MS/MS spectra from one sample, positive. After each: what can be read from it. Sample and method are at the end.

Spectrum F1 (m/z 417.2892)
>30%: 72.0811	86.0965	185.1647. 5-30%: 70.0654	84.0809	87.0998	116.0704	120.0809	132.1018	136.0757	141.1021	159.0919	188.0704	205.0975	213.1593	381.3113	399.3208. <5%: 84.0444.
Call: Small ions: 120.0809 C8H10N+, 116.0704 C5H10NO2+, 86.0965 C5H12N+, 84.0809 C5H10N+, 72.0811 C4H10N+, 70.0654 C4H8N+. Possible markers: 86.0965 (leucine or isoleucine immonium), 70.0654 (proline immonium). No formula scored well. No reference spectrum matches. Eluted at 158 s.

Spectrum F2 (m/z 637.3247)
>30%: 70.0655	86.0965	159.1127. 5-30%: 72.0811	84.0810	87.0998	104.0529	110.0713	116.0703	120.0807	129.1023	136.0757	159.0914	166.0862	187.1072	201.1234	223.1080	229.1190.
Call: Small ions: 159.0914 C10H11N2+, 120.0807 C8H10N+, 116.0703 C5H10NO2+, 86.0965 C5H12N+, 84.0810 C5H10N+, 72.0811 C4H10N+, 70.0655 C4H8N+. Possible markers: 120.0807 (phenylalanine immonium), 86.0965 (leucine or isoleucine immonium), 70.0655 (proline immonium). No formula scored well. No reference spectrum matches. Eluted at 158 s.

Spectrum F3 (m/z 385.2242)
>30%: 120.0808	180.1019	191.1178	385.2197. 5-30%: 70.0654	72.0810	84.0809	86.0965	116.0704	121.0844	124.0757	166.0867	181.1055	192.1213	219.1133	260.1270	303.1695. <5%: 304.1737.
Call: Small ions: 120.0808 C8H10N+, 116.0704 C5H10NO2+, 86.0965 C5H12N+, 84.0809 C5H10N+, 72.0810 C4H10N+, 70.0654 C4H8N+. Possible markers: 120.0808 (phenylalanine immonium), 86.0965 (leucine or isoleucine immonium), 70.0654 (proline immonium). Formula candidates: C21H29N4O3+ (93% of fragment height). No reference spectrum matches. Eluted at 159 s.

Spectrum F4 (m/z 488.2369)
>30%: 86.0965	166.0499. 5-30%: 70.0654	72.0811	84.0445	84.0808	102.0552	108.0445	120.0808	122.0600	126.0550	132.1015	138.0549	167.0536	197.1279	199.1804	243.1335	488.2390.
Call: Small ions: 120.0808 C8H10N+, 102.0552 C4H8NO2+, 86.0965 C5H12N+, 84.0808 C5H10N+, 84.0445 C4H6NO+, 72.0811 C4H10N+, 70.0654 C4H8N+. Possible markers: 86.0965 (leucine or isoleucine immonium), 70.0654 (proline immonium). No formula scored well. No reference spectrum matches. Eluted at 159 s.

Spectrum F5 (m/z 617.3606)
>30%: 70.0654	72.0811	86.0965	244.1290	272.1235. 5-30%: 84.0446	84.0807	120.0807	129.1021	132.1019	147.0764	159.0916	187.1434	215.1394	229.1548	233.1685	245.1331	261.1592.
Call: Ion C31H49N6O7+, likely [M+H]+ of C31H48N6O7; structure open. A better scan would help confirm this. Eluted at 160 s.
Fragment ions: 272.1235: C11H18N3O5+ | 261.1592: C15H21N2O2+ | 244.1290: C10H18N3O4+ | 229.1548: C11H21N2O3+ | 215.1394: C10H19N2O3+ | 187.1434: C9H19N2O2+ | 159.0916: C10H11N2+ | 147.0764: C5H11N2O3+ | 132.1019: C6H14NO2+ | 129.1021: C6H13N2O+ | 120.0807: C8H10N+ | 86.0965: C5H12N+ | 84.0807: C5H10N+ | 84.0446: C4H6NO+ | 72.0811: C4H10N+ | 70.0654: C4H8N+

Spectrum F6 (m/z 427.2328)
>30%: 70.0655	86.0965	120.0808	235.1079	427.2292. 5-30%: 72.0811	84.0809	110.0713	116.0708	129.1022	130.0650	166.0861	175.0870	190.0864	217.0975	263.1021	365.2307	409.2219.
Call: Neutral losses: H2O to 409.2219. Small ions: 130.0650 C9H8N+, 120.0808 C8H10N+, 116.0708 C5H10NO2+, 86.0965 C5H12N+, 84.0809 C5H10N+, 72.0811 C4H10N+, 70.0655 C4H8N+. Possible markers: 120.0808 (phenylalanine immonium), 86.0965 (leucine or isoleucine immonium), 84.0809 (lysine or pipecolate immonium). Formula candidates: C23H31N4O4+ (97% of fragment height). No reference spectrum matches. Eluted at 160 s.

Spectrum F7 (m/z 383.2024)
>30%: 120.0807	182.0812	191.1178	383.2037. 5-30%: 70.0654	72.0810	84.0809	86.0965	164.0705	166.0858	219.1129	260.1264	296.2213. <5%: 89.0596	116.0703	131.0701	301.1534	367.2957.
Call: Formula candidates: C15H31N2O9+ (90% of fragment height). Assuming C15H31N2O9+: peaks explained: 219.1129 C12H15N2O2+, 191.1178 C11H15N2O+, 182.0812 C9H12NO3+, 166.0858 C9H12NO2+, 164.0705 C9H10NO2+, 131.0701 C6H11O3+, 120.0807 C8H10N+, 116.0703 C5H10NO2+, 89.0596 C4H9O2+, 86.0965 C5H12N+, 84.0809 C5H10N+, 72.0810 C4H10N+, 70.0654 C4H8N+. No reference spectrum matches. Eluted at 160 s.

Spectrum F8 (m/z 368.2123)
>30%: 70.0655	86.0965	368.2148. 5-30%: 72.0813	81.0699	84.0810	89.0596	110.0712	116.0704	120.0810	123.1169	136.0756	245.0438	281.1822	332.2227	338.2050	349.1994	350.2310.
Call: Ion formula probably C22H27FN3O+. A better scan would help confirm this. Eluted at 160 s.
Fragment ions: 368.2148: precursor | 338.2050: C21H25FN3+ | 136.0756: C8H10NO+ | 123.1169: C9H15+ | 110.0712: C5H8N3+ | 86.0965: C5H12N+ | 84.0810: C5H10N+ | 81.0699: C6H9+ | 72.0813: C4H10N+ | 70.0655: C4H8N+
Possible structures for C22H26FN3O [M+H]+ (probability): CN(C)C1CCN(CCCOc2ccc(-c3ccc(C#N)cc3)cc2F)C1 0.31 | other 0.69

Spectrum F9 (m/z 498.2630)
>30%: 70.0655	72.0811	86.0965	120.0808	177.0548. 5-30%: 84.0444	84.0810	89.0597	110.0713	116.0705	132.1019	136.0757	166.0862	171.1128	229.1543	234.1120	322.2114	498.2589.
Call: Ion C27H36N3O6+, likely [M+H]+ of C27H35N3O6; structure open. A better scan would help confirm this. Eluted at 160 s.
Fragment ions: 498.2589: precursor | 322.2114: C17H28N3O3+ | 234.1120: C13H16NO3+ | 229.1543: C11H21N2O3+ | 177.0548: C10H9O3+ | 171.1128: C8H15N2O2+ | 166.0862: C9H12NO2+ | 136.0757: C8H10NO+ | 132.1019: C6H14NO2+ | 120.0808: C8H10N+ | 116.0705: C5H10NO2+ | 110.0713: C5H8N3+ | 86.0965: C5H12N+ | 84.0810: C5H10N+ | 84.0444: C4H6NO+ | 72.0811: C4H10N+ | 70.0655: C4H8N+
Possible structures for C27H35N3O6 [M+H]+ (probability): Di-feruloyl-spermidine, COc1cc(C=CC(=O)NCCCCNCCCNC(=O)C=Cc2ccc(O)c(OC)c2)ccc1O 0.09 | COc1cc(C=CC(=O)NCCCN(CCCCN)C(=O)C=Cc2ccc(O)c(OC)c2)ccc1O 0.04 | COc1cc(C=CC(=O)NCCCCN(CCCN)C(=O)C=Cc2ccc(O)c(OC)c2)ccc1O 0.03 | other 0.84

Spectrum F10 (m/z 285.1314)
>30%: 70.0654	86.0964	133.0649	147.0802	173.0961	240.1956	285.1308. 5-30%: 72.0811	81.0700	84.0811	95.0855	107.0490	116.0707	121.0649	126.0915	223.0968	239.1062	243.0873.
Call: Small ions: 116.0707 C5H10NO2+, 95.0855 C7H11+, 86.0964 C5H12N+, 84.0811 C5H10N+, 81.0700 C6H9+, 72.0811 C4H10N+, 70.0654 C4H8N+. Possible markers: 86.0964 (leucine or isoleucine immonium), 70.0654 (proline immonium). No formula scored well. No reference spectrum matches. Eluted at 161 s.

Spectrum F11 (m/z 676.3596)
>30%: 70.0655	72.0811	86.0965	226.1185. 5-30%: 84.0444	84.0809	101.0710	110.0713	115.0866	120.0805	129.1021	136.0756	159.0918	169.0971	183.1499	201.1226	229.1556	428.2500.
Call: Small ions: 159.0918 C10H11N2+, 120.0805 C8H10N+, 115.0866 C5H11N2O+, 101.0710 C4H9N2O+, 86.0965 C5H12N+, 84.0809 C5H10N+, 84.0444 C4H6NO+, 72.0811 C4H10N+, 70.0655 C4H8N+. Possible markers: 120.0805 (phenylalanine immonium), 86.0965 (leucine or isoleucine immonium), 70.0655 (proline immonium). No formula scored well. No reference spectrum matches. Eluted at 161 s.

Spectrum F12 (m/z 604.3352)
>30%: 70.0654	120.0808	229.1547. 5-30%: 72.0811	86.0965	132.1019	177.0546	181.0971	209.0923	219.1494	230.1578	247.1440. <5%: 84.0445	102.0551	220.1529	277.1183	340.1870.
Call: Ion C30H46N5O8+, likely [M+H]+ of C30H45N5O8; structure open. Eluted at 161 s.
Fragment ions: 247.1440: C14H19N2O2+ | 229.1547: C11H21N2O3+ | 219.1494: C13H19N2O+ | 209.0923: C10H13N2O3+ | 181.0971: C9H13N2O2+ | 177.0546: C10H9O3+ | 132.1019: C6H14NO2+ | 120.0808: C8H10N+ | 86.0965: C5H12N+ | 72.0811: C4H10N+ | 70.0654: C4H8N+

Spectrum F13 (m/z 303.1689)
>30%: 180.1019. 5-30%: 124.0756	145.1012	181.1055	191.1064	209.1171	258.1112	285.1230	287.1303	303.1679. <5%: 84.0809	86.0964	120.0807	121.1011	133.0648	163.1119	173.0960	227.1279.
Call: Ion formula probably C17H23N2O3+. Eluted at 161 s.
Fragment ions: 303.1679: precursor | 258.1112: C15H16NO3+ | 209.1171: C12H17O3+ | 191.1064: C12H15O2+ | 180.1019: C10H14NO2+ | 173.0960: C12H13O+ | 163.1119: C11H15O+ | 145.1012: C11H13+ | 124.0756: C7H10NO+ | 121.1011: C9H13+ | 86.0964: C5H12N+

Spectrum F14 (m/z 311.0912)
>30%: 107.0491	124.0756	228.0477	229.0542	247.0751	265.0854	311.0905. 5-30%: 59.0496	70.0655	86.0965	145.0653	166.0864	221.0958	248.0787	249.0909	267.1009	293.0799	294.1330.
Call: Neutral losses: H2O to 293.0799, CO2 to 267.1009, CH2O2 to 265.0854, CH2O2 + H2O to 247.0751. Small ions: 86.0965 C5H12N+, 70.0655 C4H8N+, 59.0496 C3H7O+. Possible markers: 86.0965 (leucine or isoleucine immonium). No formula scored well. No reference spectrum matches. Eluted at 161 s.

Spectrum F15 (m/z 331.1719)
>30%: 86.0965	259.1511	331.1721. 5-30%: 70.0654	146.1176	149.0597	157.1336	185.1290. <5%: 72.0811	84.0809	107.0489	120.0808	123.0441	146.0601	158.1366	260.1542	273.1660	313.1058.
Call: Small ions: 120.0808 C8H10N+, 86.0965 C5H12N+, 84.0809 C5H10N+, 72.0811 C4H10N+, 70.0654 C4H8N+. Possible markers: 86.0965 (leucine or isoleucine immonium), 70.0654 (proline immonium). No formula scored well. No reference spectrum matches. Eluted at 162 s.

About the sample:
Organism: Mus musculus
Acquired on: Q Exactive
Sample: material: feces; strain: C57BL/6N; method: C18 UHPLC, Q Exactive, positive mode
Dataset: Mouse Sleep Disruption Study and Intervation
